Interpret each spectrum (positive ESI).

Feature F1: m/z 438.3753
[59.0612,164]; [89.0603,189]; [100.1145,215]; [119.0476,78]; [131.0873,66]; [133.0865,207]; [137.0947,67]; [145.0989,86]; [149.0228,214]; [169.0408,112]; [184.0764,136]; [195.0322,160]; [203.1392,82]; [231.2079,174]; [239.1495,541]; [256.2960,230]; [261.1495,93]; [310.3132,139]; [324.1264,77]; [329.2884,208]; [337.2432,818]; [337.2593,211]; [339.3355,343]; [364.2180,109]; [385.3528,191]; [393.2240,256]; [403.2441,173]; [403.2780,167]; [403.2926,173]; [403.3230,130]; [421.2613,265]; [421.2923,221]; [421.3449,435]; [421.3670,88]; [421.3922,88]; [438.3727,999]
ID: Small ions: 133.0865 C6H13O3+, 89.0603 C4H9O2+, 59.0612 C2H7N2+. Commonly read as 133.0865 (polyethylene glycol unit), 89.0603 (polyethylene glycol unit), though other structures fit. tR 212 s.

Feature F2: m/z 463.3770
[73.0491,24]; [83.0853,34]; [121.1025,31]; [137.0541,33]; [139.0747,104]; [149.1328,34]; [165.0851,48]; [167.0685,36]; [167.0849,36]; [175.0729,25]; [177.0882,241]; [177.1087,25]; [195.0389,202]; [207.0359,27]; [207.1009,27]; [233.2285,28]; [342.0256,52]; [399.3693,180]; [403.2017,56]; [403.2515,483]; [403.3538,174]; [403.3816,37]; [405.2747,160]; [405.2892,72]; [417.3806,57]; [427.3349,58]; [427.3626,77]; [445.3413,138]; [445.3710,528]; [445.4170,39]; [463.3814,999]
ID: Ion formula probably C29H51O4+. tR 212 s.

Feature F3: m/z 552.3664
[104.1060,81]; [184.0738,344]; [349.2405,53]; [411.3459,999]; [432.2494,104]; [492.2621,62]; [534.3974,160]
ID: Neutral losses: C2H8NO4P to 411.3459. Ion formula probably C27H55NO8P+. tR 213 s.

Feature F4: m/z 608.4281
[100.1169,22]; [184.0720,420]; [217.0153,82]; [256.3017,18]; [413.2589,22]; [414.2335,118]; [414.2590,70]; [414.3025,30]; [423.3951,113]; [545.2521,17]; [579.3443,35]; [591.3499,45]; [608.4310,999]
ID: Ion formula C31H63NO8P+; adduct and structure open. tR 213 s.

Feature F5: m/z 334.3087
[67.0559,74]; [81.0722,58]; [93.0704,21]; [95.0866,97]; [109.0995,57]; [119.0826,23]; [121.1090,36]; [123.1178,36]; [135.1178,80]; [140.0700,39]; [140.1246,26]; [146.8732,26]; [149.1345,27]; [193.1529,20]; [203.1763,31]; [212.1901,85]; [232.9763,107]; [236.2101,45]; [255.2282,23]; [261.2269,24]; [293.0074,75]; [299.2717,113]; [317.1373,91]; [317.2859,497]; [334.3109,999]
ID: Neutral losses: H2O + NH3 to 299.2717. Small ions: 123.1178 C9H15+, 95.0866 C7H11+. Candidate ion formulas, none certain: C22H40NO+, score 0.64. Top candidate: [M+H]+ of C22H39NO. tR 214 s.

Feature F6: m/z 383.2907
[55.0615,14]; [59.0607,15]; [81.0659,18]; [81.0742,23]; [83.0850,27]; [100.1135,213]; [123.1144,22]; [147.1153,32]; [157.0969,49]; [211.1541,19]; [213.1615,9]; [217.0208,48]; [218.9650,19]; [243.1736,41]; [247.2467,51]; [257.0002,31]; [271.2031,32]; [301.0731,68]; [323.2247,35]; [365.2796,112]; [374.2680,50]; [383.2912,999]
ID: Neutral losses: H2O to 365.2796. Ion formula probably C21H39N2O4+. tR 215 s.

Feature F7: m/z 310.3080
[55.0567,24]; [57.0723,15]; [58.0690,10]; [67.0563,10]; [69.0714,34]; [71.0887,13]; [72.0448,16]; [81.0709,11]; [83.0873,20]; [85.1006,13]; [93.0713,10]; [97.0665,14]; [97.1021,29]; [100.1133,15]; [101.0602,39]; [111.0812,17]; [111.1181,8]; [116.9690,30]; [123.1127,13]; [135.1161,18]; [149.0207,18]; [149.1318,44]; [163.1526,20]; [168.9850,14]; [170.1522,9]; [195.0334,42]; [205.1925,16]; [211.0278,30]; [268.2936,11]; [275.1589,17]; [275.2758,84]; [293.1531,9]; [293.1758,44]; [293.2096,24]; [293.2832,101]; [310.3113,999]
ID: Neutral losses: NH3 to 293.2832. Ion formula probably C20H40NO+. This scan alone may not settle the call. tR 217 s.

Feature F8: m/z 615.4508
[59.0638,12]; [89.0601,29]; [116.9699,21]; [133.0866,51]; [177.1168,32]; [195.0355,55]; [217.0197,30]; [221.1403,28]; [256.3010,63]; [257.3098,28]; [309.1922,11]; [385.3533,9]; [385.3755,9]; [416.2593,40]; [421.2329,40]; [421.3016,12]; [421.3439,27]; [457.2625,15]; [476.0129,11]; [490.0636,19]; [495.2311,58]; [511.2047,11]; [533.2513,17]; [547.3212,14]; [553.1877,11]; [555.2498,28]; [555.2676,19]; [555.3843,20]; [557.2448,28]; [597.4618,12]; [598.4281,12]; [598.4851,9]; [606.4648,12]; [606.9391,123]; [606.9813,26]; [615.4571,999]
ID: Small ions: 133.0866 C6H13O3+, 89.0601 C4H9O2+. Commonly read as 133.0866 (polyethylene glycol unit), 89.0601 (polyethylene glycol unit), though other structures fit. tR 218 s.

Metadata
Organism: Homo sapiens
This injection: material: cultured liver cells; method: positive mode QTOF; strain: HepG2
Dataset: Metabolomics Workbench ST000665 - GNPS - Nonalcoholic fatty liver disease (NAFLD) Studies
